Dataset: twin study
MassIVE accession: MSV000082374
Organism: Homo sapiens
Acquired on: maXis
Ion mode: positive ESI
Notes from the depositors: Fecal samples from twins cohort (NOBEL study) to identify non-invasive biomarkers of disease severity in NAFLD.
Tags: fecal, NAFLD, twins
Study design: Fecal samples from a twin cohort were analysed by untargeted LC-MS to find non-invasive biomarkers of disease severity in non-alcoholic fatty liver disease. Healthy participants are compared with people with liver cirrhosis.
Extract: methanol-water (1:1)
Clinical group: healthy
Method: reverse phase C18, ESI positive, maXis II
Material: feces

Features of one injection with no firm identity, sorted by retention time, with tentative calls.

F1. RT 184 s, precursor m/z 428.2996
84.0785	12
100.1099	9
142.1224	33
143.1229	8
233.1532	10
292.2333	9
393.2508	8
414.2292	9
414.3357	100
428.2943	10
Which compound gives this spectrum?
Not annotated.

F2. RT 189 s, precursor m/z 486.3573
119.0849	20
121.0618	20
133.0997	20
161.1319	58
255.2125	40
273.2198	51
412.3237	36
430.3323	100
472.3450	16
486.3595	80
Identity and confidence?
Ion formula probably C30H48NO4+.
Peak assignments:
119.0849 C9H11+
133.0997 C10H13+
161.1319 C12H17+
273.2198 C19H29O+
430.3323 C27H44NO3+ (loss of C3H4O)
486.3595 C30H48NO4+ (precursor)

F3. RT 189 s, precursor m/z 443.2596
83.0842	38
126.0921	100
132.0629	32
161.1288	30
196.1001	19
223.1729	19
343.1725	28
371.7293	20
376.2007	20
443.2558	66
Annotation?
Fragments with one fitting formula: 83.0842 C6H11+.

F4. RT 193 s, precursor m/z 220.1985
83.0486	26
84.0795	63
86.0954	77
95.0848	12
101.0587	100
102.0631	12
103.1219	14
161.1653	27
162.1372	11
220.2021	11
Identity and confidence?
Not annotated.

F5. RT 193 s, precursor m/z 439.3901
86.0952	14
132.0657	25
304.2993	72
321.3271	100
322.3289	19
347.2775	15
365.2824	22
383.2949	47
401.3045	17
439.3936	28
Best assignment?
Fragments with one fitting formula: 132.0657 C5H10NO3+, 86.0952 C5H12N+.

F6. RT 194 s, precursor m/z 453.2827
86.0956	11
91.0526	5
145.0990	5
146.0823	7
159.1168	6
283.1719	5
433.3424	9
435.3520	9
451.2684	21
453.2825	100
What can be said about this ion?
Fragments with one fitting formula: 159.1168 C12H15+, 86.0956 C5H12N+. Possible markers: 86.0956 (leucine or isoleucine immonium).

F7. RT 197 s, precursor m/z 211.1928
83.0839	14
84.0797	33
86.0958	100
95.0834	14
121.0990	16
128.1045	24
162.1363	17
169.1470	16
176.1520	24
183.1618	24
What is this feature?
Losses from the precursor: C2H4 to 183.1618. Fragments with one fitting formula: 86.0958 C5H12N+. Possible markers: 86.0958 (leucine or isoleucine immonium).

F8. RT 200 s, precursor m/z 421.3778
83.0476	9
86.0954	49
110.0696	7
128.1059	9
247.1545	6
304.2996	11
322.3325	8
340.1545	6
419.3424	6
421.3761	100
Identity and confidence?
Formula candidates: C26H49N2O2+, score 0.50. Fragments with one fitting formula: 86.0954 C5H12N+. Possible markers: 86.0954 (leucine or isoleucine immonium).
